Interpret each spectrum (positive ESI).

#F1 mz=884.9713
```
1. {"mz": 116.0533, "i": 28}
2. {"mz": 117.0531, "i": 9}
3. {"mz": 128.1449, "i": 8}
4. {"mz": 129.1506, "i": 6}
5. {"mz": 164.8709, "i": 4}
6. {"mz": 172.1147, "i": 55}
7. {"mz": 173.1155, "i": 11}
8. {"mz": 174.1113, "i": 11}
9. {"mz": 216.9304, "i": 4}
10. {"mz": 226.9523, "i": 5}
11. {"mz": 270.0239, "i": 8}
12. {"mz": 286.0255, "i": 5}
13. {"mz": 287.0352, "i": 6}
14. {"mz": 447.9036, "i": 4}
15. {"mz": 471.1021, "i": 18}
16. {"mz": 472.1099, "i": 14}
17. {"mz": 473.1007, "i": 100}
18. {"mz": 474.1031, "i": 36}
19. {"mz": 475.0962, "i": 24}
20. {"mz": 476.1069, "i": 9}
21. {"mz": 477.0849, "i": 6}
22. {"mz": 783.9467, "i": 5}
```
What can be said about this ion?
Fragments with one fitting formula: 128.1449 C8H18N+, 117.0531 C5H9O3+. No confident formula. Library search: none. Retention time: 467 s.

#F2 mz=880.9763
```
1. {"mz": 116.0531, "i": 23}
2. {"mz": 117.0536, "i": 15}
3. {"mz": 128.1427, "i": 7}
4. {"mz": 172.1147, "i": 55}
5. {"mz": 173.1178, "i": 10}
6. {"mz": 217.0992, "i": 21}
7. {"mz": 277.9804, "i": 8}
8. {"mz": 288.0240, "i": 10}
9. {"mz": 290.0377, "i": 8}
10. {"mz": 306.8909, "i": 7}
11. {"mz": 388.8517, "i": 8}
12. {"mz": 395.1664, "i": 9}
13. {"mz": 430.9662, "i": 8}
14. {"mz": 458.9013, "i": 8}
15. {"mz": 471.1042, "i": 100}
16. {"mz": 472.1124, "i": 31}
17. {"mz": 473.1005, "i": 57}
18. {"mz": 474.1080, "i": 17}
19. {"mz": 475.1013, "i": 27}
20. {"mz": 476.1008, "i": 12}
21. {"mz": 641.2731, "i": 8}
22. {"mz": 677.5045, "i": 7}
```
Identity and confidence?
Fragments with one fitting formula: 128.1427 C8H18N+, 117.0536 C5H9O3+. No confident formula. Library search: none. Retention time: 471 s.

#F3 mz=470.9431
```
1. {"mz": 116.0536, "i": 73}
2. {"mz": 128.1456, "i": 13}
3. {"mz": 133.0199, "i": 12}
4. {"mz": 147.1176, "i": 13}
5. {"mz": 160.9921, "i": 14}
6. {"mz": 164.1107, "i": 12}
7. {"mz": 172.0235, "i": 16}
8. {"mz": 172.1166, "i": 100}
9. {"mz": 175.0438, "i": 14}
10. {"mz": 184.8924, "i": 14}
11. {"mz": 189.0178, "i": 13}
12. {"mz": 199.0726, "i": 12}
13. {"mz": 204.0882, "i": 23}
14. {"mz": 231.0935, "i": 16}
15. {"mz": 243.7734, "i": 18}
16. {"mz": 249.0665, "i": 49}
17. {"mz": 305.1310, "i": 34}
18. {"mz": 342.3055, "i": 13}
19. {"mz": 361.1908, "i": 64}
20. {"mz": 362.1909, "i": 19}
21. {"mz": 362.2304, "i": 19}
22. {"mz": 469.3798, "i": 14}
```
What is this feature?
Fragments with one fitting formula: 128.1456 C8H18N+. No confident formula. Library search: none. Retention time: 485 s.

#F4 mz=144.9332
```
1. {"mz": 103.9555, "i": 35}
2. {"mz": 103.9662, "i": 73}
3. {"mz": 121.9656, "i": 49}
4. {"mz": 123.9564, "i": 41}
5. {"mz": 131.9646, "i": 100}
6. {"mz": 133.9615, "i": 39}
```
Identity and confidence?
Reads as inorganic or metal-containing ion. Retention time: 478 s.

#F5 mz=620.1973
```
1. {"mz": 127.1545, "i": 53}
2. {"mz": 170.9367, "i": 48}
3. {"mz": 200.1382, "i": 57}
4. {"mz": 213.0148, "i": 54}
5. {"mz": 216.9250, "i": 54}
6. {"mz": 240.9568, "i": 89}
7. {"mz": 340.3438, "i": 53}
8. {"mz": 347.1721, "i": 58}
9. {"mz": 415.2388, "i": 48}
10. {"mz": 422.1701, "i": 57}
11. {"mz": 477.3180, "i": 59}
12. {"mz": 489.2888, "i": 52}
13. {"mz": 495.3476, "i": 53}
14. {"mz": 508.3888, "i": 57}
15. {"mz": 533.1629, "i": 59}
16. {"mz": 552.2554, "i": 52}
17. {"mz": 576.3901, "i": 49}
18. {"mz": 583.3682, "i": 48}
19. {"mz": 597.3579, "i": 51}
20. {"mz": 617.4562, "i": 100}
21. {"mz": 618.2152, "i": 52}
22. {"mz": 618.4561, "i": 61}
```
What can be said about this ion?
Tentative composition C27H35NNaO14+. Another ion of the same compound would help confirm this. Retention time: 476 s.

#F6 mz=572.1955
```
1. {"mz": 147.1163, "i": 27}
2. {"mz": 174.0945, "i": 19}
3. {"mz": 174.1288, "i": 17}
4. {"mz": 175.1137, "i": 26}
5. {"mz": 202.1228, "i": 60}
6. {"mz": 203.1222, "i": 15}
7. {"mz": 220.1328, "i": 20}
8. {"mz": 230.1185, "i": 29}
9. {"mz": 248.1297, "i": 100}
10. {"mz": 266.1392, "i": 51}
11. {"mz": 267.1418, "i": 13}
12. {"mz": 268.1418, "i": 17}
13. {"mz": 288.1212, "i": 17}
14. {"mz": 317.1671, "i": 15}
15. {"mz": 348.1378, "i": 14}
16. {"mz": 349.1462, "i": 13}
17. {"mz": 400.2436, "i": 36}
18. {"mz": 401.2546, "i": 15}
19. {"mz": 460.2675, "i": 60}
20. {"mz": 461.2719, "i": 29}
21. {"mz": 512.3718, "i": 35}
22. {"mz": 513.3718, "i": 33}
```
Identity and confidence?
Tentative composition C25H34NO14+. This scan alone may not settle the call. Retention time: 489 s.
Peak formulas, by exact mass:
  268.1418 C10H22NO7+
  266.1392 C14H20NO4+
  248.1297 C14H18NO3+
  230.1185 C14H16NO2+
  220.1328 C13H18NO2+
  202.1228 C13H16NO+
  175.1137 C12H15O+
  174.1288 C12H16N+
  147.1163 C11H15+

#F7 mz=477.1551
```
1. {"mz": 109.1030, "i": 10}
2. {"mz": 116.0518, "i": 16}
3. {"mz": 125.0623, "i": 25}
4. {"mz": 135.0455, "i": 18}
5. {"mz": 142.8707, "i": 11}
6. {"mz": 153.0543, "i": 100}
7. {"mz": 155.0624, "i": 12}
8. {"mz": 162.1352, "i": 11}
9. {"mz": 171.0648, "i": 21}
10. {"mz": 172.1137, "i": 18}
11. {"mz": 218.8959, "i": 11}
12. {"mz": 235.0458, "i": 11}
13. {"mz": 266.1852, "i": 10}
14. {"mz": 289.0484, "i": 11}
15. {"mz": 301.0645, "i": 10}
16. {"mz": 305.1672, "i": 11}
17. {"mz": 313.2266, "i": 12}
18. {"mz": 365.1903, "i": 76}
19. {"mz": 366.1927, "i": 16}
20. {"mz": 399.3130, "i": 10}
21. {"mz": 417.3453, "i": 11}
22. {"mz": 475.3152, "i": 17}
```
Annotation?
Neutral losses: C12H20O10 to 153.0543. Fragments with one fitting formula: 109.1030 C8H13+. No confident formula. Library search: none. Retention time: 479 s.

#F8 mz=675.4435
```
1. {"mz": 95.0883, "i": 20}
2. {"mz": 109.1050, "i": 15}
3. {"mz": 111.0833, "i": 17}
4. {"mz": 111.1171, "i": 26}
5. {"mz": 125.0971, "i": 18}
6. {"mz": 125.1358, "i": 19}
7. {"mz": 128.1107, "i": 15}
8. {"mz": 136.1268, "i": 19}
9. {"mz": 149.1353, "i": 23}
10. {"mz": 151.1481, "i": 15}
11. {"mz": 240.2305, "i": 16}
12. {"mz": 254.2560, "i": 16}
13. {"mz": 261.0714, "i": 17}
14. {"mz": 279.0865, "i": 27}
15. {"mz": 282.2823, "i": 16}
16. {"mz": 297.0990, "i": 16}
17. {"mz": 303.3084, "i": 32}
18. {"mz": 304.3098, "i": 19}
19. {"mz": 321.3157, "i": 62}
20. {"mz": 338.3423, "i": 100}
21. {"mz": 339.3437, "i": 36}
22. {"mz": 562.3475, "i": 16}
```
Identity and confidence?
Fragments with one fitting formula: 111.1171 C8H15+. No confident formula. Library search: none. Retention time: 497 s.

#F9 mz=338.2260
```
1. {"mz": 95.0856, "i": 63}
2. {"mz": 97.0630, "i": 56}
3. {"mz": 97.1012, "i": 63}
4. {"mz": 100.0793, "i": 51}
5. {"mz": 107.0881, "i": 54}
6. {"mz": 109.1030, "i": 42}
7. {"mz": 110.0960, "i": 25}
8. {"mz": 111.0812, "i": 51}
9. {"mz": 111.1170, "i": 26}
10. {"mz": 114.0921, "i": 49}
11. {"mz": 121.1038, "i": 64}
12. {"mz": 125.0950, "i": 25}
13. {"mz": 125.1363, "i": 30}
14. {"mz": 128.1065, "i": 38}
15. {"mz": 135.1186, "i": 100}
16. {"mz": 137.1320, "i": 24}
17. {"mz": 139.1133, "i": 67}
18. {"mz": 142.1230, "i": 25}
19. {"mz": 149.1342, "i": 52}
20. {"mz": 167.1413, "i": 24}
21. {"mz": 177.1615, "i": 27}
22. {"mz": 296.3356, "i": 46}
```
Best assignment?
Fragments with one fitting formula: 149.1342 C11H17+, 135.1186 C10H15+, 111.1170 C8H15+, 109.1030 C8H13+, 97.1012 C7H13+. No confident formula. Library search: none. Retention time: 496 s.

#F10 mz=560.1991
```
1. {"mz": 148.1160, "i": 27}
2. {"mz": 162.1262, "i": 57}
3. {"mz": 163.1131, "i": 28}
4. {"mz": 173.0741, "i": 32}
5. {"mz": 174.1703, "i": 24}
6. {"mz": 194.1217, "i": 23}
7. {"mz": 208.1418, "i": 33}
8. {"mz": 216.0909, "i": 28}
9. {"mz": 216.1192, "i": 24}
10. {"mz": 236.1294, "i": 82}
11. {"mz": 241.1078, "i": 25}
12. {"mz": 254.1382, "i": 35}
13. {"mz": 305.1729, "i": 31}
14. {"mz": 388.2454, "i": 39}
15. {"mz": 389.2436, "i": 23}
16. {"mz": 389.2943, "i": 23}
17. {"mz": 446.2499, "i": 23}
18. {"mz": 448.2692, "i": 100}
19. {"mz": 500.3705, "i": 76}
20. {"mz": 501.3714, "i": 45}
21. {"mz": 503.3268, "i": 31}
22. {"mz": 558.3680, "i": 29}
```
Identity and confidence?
Fragments with one fitting formula: 174.1703 C7H20N5+. No confident formula. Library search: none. Retention time: 482 s.

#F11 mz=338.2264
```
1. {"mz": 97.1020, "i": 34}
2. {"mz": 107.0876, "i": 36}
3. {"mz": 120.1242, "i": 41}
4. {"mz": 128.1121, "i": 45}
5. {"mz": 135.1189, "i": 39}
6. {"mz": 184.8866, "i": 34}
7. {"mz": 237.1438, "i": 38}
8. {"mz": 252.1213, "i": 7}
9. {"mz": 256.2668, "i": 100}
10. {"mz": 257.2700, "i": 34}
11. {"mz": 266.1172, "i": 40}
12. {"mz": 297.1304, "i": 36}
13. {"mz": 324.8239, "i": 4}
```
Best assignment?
Fragments with one fitting formula: 135.1189 C10H15+, 107.0876 C8H11+, 97.1020 C7H13+. No confident formula. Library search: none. Retention time: 482 s.

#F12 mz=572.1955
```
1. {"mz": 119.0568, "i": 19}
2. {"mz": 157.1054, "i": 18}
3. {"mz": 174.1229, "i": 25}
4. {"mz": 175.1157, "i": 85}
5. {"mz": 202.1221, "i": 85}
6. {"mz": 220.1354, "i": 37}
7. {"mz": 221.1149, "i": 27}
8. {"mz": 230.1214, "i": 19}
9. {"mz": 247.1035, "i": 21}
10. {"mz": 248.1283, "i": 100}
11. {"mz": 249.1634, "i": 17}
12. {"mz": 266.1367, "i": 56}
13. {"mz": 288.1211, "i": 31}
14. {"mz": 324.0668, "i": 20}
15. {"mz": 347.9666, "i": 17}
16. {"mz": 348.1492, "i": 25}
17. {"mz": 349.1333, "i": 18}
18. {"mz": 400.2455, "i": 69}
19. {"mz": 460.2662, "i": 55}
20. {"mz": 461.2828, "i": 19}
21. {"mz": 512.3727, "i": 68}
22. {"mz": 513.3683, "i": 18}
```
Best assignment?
Tentative composition C25H34NO14+. Retention time: 490 s.
Peak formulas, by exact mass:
  249.1634 C19H21+
  248.1283 C14H18NO3+
  220.1354 C13H18NO2+
  202.1221 C13H16NO+

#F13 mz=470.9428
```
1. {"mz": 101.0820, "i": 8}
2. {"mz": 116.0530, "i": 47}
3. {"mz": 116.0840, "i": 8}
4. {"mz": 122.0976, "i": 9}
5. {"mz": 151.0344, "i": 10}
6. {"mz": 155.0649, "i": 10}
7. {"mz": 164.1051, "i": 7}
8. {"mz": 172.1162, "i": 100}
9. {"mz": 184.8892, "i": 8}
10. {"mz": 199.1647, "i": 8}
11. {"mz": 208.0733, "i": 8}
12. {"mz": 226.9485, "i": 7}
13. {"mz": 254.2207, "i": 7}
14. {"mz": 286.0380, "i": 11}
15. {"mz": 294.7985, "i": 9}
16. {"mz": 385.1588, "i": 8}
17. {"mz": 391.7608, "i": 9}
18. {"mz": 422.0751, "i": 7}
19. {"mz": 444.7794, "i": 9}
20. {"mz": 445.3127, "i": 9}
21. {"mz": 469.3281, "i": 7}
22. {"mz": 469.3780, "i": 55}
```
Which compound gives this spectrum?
Fragments with one fitting formula: 122.0976 C8H12N+. No confident formula. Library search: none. Retention time: 503 s.

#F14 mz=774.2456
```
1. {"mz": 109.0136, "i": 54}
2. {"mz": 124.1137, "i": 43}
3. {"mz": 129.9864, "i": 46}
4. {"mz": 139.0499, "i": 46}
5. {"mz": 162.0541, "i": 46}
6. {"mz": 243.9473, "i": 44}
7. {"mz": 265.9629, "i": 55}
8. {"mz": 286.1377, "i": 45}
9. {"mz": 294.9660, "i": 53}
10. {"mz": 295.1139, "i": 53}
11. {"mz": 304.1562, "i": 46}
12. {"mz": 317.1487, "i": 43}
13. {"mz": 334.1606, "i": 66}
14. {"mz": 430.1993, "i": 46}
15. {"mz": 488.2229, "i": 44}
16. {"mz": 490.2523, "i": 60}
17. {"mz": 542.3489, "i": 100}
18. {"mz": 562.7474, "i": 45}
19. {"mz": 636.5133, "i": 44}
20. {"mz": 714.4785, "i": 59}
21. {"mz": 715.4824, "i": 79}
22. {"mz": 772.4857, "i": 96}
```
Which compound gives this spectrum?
Tentative composition C33H44NO20+. This scan alone may not settle the call. Retention time: 504 s.
Peak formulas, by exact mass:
  334.1606 C25H20N+
  304.1562 C17H22NO4+
  295.1139 C22H15O+
  265.9629 C2H4NO14+
  162.0541 C9H8NO2+
  124.1137 C8H14N+
  109.0136 C2H5O5+

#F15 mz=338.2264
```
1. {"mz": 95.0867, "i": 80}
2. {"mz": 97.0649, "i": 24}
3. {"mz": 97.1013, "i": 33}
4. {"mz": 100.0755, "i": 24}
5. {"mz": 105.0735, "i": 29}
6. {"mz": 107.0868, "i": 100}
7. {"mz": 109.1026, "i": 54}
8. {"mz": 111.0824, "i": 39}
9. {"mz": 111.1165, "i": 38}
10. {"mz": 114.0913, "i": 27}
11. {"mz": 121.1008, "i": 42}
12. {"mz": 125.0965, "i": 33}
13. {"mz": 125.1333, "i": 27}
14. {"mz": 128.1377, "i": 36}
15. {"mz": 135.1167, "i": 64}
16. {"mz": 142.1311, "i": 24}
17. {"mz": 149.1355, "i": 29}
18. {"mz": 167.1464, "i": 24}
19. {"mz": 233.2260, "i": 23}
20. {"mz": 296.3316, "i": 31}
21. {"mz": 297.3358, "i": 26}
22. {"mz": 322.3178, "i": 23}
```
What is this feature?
Fragments with one fitting formula: 125.1333 C9H17+, 111.1165 C8H15+, 111.0824 C7H11O+, 109.1026 C8H13+, 107.0868 C8H11+, 97.1013 C7H13+, 95.0867 C7H11+. Candidate ion formulas, none certain: C18H32N3OS+ (score 0.13, explains 74%). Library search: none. Retention time: 497 s.

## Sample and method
Mass spectrometer: maXis
Method: Bruker maXis qTOF, positive ESI, C18 reversed phase LC-MS/MS
Material: natural product library compound MLS001049027
Run type: standard
Data set: NIH Natural Products Library
